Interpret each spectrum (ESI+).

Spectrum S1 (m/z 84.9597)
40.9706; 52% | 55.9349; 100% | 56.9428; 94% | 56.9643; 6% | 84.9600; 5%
Reads as inorganic or metal-containing ion. Confidence 0.80.

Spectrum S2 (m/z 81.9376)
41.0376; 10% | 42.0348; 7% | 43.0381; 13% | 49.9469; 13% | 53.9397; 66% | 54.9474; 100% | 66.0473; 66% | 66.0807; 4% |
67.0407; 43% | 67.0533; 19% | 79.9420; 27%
Reads as inorganic or metal-containing ion. This scan alone may not settle the call. Confidence 0.78.

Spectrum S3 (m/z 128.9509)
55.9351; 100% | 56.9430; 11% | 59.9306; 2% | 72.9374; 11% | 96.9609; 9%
Reads as inorganic or metal-containing ion. Confidence 0.80.

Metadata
Organism: Homo sapiens
Mass spectrometer: 6545 Q-TOF LC/MS
Study: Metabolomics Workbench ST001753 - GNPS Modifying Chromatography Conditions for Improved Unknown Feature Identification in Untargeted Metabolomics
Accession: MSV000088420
